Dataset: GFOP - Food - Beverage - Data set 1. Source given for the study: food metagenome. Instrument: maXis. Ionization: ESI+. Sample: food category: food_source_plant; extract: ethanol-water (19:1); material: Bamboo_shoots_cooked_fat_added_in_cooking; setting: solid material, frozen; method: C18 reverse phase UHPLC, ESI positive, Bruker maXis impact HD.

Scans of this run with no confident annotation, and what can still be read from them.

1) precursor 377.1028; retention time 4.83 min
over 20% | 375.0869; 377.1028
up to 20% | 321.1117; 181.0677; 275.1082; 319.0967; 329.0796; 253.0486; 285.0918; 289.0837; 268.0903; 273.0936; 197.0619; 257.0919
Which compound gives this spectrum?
Composition C22H17O6+; not identified further. This scan alone may not settle the call.

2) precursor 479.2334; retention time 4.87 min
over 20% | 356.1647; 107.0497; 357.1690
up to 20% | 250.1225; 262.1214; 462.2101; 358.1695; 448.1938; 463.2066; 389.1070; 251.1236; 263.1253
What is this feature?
Ion C31H31N2O3+, likely [M+H]+ of C31H30N2O3; structure open. Likely class: Indoles and derivatives. (p = 0.88).
Peak assignments: 107.0497: C7H7O+; 356.1647: C24H22NO2+ (loss of C7H9NO)

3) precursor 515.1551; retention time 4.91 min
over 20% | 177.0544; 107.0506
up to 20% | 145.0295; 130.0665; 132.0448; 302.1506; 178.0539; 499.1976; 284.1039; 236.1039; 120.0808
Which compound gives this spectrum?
Best ion formula, uncertain: C26H27O11+. This scan alone may not settle the call. (p = 0.88).
Peak assignments: 145.0295: C9H5O2+; 177.0544: C10H9O3+
Structure candidates for C26H28O12 [M+H-H2O]+, most likely first: COc1cc(C=CC(=O)OC2C(O)C(O)C(O)C(OC(=O)C=Cc3ccc(O)c(OC)c3)C2O)ccc1O, p=0.07; COc1cc(C=CC(=O)OC2C(O)C(O)C(OC(=O)C=Cc3ccc(O)c(OC)c3)C(O)C2O)ccc1O, p=0.05; other, p=0.88

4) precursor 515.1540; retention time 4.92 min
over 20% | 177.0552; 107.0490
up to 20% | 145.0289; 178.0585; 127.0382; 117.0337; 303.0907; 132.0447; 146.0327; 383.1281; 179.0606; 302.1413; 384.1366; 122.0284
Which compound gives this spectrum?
Best ion formula, uncertain: C26H27O11+. Likely class: Cinnamic acids and derivatives. (p = 0.90).
Peak assignments: 107.0490: C7H7O+; 117.0337: C8H5O+; 145.0289: C9H5O2+; 177.0552: C10H9O3+
Structure candidates for C26H28O12 [M+H-H2O]+, most likely first: COc1cc(C=CC(=O)OC2C(O)C(O)C(O)C(OC(=O)C=Cc3ccc(O)c(OC)c3)C2O)ccc1O, p=0.09; COc1cc(C=CC(=O)OC2C(O)C(O)C(OC(=O)C=Cc3ccc(O)c(OC)c3)C(O)C2O)ccc1O, p=0.06; other, p=0.85

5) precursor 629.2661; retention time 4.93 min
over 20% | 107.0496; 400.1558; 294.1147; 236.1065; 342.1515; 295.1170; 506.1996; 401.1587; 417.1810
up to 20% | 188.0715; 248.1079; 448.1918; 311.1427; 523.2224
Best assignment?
Best ion formula, uncertain: C39H37N2O6+. (p = 0.70).
Peak assignments: 107.0496: C7H7O+; 188.0715: C11H10NO2+; 248.1079: C17H14NO+; 400.1558: C25H22NO4+; 448.1918: C30H26NO3+ (loss of C9H11NO3); 506.1996: C32H28NO5+ (loss of C7H9NO)

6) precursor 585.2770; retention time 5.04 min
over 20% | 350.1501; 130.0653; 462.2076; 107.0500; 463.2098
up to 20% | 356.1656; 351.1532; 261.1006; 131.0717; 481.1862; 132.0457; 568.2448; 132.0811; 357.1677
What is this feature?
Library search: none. Formula: undetermined. Small ions: 132.0811 C9H10N+, 130.0653 C9H8N+, 107.0500 C7H7O+. Possible markers: 130.0653 (indole methylene).

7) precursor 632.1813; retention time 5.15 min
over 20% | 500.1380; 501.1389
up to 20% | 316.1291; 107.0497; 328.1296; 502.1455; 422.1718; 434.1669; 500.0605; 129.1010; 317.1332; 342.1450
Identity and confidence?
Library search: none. Formula: undetermined. Small ions: 107.0497 C7H7O+.

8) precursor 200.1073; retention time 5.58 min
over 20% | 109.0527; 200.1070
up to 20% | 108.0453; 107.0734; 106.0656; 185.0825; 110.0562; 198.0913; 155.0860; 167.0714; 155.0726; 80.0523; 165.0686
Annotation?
Tentatively 3-(4-methylanilino)phenol, Cc1ccc(Nc2cccc(O)c2)cc1 or a related isomer (C13H13NO, [M+H]+). Likely class: Benzene and substituted derivatives. (p = 0.50).
Peak assignments: 106.0656: C7H8N+ (loss of C6H6O); 107.0734: C7H9N+•; 108.0453: C6H6NO+ (loss of C7H8); 109.0527: C6H7NO+•; 200.1070: precursor

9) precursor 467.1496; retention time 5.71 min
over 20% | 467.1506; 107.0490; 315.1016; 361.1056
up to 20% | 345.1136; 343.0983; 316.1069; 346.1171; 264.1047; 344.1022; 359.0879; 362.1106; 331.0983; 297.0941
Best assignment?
Best ion formula, uncertain: C29H23O6+.

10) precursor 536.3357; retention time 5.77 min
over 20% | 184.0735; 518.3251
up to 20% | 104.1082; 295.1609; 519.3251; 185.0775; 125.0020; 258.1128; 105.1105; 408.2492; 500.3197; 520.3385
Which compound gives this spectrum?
Probably PC 18:1, C26H50NO8P, as [M+H]+. This scan alone may not settle the call. (p = 0.78).
Peak assignments: 104.1082: C5H14NO+; 184.0735: C5H15NO4P+; 518.3251: C26H49NO7P+ (loss of H2O)

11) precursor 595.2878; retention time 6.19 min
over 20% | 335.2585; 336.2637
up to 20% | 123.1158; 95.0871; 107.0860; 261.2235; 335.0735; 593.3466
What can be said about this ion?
Tentatively the lipid LPI 18:3 (C27H47O12P, [M+H]+). (p = 0.64).
Peak assignments: 107.0860: C8H11+; 335.2585: C21H35O3+

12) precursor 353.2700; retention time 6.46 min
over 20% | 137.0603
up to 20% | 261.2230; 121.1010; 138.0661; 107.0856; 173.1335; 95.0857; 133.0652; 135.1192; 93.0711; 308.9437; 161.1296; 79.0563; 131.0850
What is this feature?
Best ion formula, uncertain: C21H37O4+. (p = 0.72).
Peak assignments: 93.0711: C7H9+; 95.0857: C7H11+; 107.0856: C8H11+; 121.1010: C9H13+; 133.0652: C9H9O+; 137.0603: C8H9O2+; 173.1335: C13H17+ (loss of C8H20O4); 261.2230: C18H29O+ (loss of C3H8O3)

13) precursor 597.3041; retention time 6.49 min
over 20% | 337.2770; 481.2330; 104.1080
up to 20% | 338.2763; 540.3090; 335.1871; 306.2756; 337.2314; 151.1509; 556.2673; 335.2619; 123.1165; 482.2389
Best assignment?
Composition C27H50O12P+; not identified further. This scan alone may not settle the call.

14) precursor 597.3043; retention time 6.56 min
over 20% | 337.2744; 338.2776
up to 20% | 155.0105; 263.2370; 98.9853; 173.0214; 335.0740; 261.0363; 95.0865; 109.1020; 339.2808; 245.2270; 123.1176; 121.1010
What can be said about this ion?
Tentatively the lipid LPI 18:2 (C27H49O12P, [M+H]+). (p = 0.67).
Peak assignments: 98.9853: H4O4P+; 155.0105: C3H8O5P+; 173.0214: C3H10O6P+; 263.2370: C18H31O+; 335.0740: C9H20O11P+; 337.2744: C21H37O3+

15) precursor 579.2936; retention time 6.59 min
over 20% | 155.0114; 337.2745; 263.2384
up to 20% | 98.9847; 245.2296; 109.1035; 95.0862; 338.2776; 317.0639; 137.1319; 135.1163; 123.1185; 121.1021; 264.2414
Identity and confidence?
Best ion formula, uncertain: C27H48O11P+. Likely class: Glycerophospholipids. (p = 0.80).
Peak assignments: 95.0862: C7H11+; 98.9847: H4O4P+; 121.1021: C9H13+; 135.1163: C10H15+; 155.0114: C3H8O5P+; 263.2384: C18H31O+; 317.0639: C9H18O10P+; 337.2745: C21H37O3+

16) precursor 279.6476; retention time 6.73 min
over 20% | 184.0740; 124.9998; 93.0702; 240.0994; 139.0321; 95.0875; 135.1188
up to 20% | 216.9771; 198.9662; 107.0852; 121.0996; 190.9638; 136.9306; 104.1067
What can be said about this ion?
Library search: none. Formula: undetermined.

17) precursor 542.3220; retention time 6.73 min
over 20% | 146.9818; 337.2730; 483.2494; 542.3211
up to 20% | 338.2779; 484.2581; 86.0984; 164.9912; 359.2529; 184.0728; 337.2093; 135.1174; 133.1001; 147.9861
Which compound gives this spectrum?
Ion C26H50NNaO7P+, likely [M+Na]+ of C26H50NO7P; structure open. Likely class: Glycerophospholipids. (p = 0.99).
Peak assignments: 146.9818: C2H5NaO4P+; 337.2730: C19H38NaO3+; 483.2494: C23H41NaO7P+ (loss of C3H9N); 542.3211: precursor

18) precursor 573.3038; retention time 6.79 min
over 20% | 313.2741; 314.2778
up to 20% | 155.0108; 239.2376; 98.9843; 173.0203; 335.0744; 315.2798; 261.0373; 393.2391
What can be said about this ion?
Probably LPI 16:0, C25H49O12P, as [M+H]+. (p = 0.90).
Peak assignments: 98.9843: H4O4P+; 155.0108: C3H8O5P+; 239.2376: C16H31O+; 313.2741: C19H37O3+

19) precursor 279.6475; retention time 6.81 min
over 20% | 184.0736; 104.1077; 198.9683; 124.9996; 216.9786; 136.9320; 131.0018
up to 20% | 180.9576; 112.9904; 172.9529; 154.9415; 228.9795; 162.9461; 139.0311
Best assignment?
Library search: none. Formula: undetermined.

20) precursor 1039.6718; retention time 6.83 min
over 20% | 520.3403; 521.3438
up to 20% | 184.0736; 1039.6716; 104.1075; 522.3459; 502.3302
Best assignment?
Best ion formula, uncertain: C52H101N2O14P2+. This scan alone may not settle the call. Much of the strong signal is not assigned to this ion.

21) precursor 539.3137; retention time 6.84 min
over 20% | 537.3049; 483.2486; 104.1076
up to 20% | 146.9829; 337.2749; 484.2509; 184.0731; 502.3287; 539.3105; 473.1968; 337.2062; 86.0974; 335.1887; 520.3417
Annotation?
Best ion formula, uncertain: C29H48O7P+. Another ion of the same compound would help confirm this. Much of the strong signal is not assigned to this ion.

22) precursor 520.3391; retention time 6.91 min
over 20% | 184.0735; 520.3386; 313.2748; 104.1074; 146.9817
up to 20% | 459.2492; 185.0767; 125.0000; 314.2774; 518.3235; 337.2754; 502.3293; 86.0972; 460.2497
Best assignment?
Tentatively the lipid LPC 18:2 (C26H50NO7P, [M+H]+). (p = 0.54).
Peak assignments: 86.0972: C5H12N+; 104.1074: C5H14NO+; 125.0000: C2H6O4P+; 184.0735: C5H15NO4P+; 313.2748: C19H37O3+; 337.2754: C21H37O3+ (loss of C5H14NO4P); 520.3386: precursor

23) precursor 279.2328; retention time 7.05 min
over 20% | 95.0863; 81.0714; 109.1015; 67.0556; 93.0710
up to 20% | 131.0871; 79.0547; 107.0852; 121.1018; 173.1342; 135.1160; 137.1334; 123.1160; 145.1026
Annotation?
Best ion formula, uncertain: C18H31O2+. This scan alone may not settle the call. (p = 0.83).
Peak assignments: 79.0547: C6H7+; 93.0710: C7H9+ (loss of C11H22O2); 95.0863: C7H11+ (loss of C11H20O2); 107.0852: C8H11+ (loss of C10H20O2); 109.1015: C8H13+ (loss of C10H18O2); 121.1018: C9H13+ (loss of C9H18O2); 137.1334: C10H17+ (loss of C8H14O2); 145.1026: C11H13+ (loss of C7H18O2)

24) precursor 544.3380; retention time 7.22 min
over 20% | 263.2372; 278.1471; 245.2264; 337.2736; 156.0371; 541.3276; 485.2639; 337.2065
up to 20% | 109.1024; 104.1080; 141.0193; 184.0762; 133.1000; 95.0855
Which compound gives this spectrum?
Ion C26H52NNaO7P+, likely [M+Na]+ of C26H52NO7P; structure open. Likely class: Glycerophospholipids. This scan alone may not settle the call. (p = 0.92).
Peak assignments: 95.0855: C7H11+; 104.1080: C5H14NO+; 109.1024: C8H13+; 141.0193: C6H5O4+; 184.0762: C12H10NO+; 245.2264: C18H29+; 263.2372: C18H31O+; 337.2736: C19H38NaO3+

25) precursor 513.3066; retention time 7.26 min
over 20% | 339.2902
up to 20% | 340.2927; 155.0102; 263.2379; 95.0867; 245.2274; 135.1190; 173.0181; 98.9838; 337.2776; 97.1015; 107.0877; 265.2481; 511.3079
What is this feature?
Composition C27H45O9+; not identified further. This scan alone may not settle the call. (p = 0.92).
Peak assignments: 95.0867: C7H11+; 97.1015: C7H13+; 245.2274: C18H29+; 263.2379: C18H31O+; 339.2902: C21H39O3+ (loss of C6H6O6)

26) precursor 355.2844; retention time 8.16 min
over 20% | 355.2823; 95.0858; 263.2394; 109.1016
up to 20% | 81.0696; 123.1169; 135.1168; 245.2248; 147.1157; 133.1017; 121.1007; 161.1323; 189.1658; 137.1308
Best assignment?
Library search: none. Formula: undetermined. Small ions: 135.1168 C10H15+, 133.1017 C10H13+, 123.1169 C9H15+, 109.1016 C8H13+, 95.0858 C7H11+.

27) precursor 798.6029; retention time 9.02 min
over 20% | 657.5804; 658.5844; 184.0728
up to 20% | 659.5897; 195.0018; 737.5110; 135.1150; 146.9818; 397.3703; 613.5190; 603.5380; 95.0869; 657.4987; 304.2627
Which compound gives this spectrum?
Composition C45H85NO8P+; not identified further.

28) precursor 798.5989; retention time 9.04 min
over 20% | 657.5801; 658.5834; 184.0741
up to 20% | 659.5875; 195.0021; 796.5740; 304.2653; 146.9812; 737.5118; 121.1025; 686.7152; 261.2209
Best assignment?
Composition C45H85NO8P+; not identified further.

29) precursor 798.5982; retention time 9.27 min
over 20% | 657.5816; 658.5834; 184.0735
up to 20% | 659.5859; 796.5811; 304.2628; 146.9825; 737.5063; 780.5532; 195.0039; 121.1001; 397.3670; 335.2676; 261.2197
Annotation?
Composition C45H85NO8P+; not identified further.
